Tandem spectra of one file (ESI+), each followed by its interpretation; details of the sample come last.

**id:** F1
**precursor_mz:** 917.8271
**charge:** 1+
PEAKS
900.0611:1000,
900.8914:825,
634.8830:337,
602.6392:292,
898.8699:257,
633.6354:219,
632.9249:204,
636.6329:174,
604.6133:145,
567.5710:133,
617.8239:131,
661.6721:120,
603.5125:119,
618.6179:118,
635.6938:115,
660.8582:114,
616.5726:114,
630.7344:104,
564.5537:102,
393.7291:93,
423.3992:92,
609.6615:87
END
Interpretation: Tentative composition C57H109N2O6+. A better scan would help confirm this. Observed at 1691 s.

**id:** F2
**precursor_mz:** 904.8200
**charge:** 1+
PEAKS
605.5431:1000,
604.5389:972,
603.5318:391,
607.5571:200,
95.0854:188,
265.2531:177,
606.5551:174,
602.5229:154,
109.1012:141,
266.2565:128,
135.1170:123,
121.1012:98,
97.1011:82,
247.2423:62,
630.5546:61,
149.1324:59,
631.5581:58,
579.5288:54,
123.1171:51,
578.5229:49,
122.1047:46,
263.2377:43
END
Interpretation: Tentative composition C57H108NO6+. The selected precursor is its M+2 isotope peak. Observed at 1693 s.

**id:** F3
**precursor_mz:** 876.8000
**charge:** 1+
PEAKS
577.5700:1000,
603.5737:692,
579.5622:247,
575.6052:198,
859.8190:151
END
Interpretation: Ion formula C55H106NO6+; adduct and structure open. A better scan would help confirm this. Much of the strong signal is not assigned to this ion. Observed at 1698 s.

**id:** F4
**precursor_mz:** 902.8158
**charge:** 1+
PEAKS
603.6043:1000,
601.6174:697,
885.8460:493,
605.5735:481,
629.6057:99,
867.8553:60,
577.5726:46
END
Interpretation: Tentative composition C57H108NO6+. Observed at 1698 s.

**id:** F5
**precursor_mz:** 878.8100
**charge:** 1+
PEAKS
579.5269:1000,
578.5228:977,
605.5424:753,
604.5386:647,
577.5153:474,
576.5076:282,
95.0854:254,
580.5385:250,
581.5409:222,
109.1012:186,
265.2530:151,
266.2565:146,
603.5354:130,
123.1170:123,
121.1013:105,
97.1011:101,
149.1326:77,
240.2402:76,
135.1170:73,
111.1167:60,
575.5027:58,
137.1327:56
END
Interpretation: Tentative composition C55H106NO6+. The selected precursor is its M+2 isotope peak. Observed at 1698 s.

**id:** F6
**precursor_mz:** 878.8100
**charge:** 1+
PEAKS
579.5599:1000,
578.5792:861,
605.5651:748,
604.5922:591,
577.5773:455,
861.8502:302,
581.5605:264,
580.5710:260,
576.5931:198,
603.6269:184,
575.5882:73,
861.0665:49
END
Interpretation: Ion formula C55H106NO6+; adduct and structure open. The selected precursor is its M+2 isotope peak. Observed at 1698 s.

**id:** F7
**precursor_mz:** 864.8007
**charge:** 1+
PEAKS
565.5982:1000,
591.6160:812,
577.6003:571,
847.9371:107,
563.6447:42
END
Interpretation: Ion formula C54H106NO6+; adduct and structure open. A better scan would help confirm this. Observed at 1703 s.

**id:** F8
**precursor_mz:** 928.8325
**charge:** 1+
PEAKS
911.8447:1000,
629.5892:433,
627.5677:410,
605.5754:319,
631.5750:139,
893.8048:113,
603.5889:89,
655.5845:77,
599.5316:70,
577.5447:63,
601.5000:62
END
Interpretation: Ion formula C59H110NO6+; adduct and structure open. Observed at 1704 s.

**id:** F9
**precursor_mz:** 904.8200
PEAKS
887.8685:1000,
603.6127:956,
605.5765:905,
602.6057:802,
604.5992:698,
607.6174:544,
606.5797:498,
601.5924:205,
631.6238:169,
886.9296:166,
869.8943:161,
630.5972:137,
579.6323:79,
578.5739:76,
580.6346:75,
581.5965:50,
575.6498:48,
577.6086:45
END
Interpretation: Tentative composition C57H108NO6+. The selected precursor is its M+2 isotope peak. Observed at 1704 s.

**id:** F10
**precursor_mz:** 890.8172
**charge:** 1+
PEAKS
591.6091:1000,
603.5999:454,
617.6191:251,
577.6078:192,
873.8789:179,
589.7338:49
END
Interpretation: Ion formula C56H108NO6+; adduct and structure open. A better scan would help confirm this. Observed at 1705 s.

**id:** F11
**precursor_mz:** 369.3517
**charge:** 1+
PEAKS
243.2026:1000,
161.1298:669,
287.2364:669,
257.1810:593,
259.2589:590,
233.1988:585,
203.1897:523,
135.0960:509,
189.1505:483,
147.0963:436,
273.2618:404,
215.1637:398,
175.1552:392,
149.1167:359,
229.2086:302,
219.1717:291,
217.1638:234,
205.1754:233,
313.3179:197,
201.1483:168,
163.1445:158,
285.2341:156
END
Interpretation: Ion formula C27H45+; adduct and structure open. A better scan would help confirm this. Much of the strong signal is not assigned to this ion. Observed at 1706 s.

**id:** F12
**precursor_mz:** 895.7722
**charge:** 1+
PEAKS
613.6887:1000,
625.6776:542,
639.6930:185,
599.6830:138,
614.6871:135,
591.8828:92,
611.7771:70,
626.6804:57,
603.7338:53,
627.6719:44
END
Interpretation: Ion formula C56H104NaO6+; adduct and structure open. A better scan would help confirm this. Observed at 1707 s.

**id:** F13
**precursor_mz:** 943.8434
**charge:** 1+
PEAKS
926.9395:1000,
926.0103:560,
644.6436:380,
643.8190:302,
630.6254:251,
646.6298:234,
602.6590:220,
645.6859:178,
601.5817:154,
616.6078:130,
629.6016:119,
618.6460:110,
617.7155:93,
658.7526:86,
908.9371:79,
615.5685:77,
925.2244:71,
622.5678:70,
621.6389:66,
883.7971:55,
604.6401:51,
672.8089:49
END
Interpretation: Tentative composition C59H111N2O6+. Another ion of the same compound would help confirm this. Observed at 1707 s.

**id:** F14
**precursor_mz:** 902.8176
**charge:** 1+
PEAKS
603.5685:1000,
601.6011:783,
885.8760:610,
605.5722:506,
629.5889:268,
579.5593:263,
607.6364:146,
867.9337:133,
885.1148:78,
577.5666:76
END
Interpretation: Tentative composition C57H108NO6+. Observed at 1709 s.

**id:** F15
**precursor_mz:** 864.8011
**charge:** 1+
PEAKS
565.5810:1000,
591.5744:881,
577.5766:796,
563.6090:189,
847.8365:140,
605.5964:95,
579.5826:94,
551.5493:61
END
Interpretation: Tentative composition C54H106NO6+. Observed at 1711 s.
Peaks: 591.5744: C39H75O3+

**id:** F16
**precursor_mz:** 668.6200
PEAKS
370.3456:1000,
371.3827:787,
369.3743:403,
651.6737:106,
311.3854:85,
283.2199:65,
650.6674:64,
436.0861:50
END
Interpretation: Tentative composition C41H82NO5+. A better scan would help confirm this. Observed at 1712 s.
Peaks: 369.3743: C24H49O2+

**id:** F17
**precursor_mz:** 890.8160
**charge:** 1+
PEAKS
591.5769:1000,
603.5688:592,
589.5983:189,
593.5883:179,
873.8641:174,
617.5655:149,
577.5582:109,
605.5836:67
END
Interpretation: Tentative composition C56H108NO6+. A better scan would help confirm this. Observed at 1713 s.

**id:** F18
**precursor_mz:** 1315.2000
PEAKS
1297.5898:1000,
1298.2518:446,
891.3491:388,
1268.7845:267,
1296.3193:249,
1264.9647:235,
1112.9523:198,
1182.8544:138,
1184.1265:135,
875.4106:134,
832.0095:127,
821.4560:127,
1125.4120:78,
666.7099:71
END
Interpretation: Ion formula C90H156NO4+; adduct and structure open. Another ion of the same compound would help confirm this. Much of the strong signal is not assigned to this ion. Observed at 1713 s.

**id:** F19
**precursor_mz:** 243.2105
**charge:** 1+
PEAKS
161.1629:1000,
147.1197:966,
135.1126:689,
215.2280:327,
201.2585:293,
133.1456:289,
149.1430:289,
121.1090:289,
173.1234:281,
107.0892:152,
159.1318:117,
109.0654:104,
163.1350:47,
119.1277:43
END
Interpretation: Ion formula C18H27+; adduct and structure open. A better scan would help confirm this. Much of the strong signal is not assigned to this ion. Observed at 1713 s.

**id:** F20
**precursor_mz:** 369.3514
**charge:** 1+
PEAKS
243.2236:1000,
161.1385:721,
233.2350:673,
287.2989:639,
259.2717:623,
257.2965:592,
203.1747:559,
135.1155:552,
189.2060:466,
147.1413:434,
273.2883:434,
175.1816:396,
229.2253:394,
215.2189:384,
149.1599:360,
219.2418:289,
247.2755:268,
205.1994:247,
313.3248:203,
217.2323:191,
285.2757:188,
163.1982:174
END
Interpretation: Ion formula C27H45+; adduct and structure open. A better scan would help confirm this. Much of the strong signal is not assigned to this ion. Observed at 1715 s.

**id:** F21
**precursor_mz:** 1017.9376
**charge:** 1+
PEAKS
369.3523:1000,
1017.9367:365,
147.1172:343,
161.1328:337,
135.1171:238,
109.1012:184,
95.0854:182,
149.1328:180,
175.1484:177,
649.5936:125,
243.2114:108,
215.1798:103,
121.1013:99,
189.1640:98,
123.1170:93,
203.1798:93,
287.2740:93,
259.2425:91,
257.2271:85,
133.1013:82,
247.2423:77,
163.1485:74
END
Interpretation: Low-mass fragments fit 163.1485 C12H19+, 161.1328 C12H17+, 149.1328 C11H17+, 147.1172 C11H15+, 135.1171 C10H15+, 133.1013 C10H13+, 123.1170 C9H15+, 121.1013 C9H13+, 109.1012 C8H13+, 95.0854 C7H11+. Observed at 1715 s.

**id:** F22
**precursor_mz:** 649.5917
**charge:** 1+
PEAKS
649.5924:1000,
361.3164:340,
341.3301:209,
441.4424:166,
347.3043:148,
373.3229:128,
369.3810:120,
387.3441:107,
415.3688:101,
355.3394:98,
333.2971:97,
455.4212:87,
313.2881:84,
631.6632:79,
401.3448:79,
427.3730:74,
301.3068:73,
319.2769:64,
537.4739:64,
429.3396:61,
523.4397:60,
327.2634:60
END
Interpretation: Tentative composition C45H77O2+. A better scan would help confirm this. Observed at 1718 s.

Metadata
Species: Homo sapiens
Acquired on: LTQ Velos ETD
Study design: Plasma lipidomics (LC-MS/MS) and metabolomics of patients with undiagnosed diseases and their family members, compared with a reference population of healthy individuals. Runs include blanks and NIST plasma and pooled QC samples across batches.
Clinical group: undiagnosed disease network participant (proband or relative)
Method: LC-MS/MS lipidomics, positive mode
Material: blood plasma
Title: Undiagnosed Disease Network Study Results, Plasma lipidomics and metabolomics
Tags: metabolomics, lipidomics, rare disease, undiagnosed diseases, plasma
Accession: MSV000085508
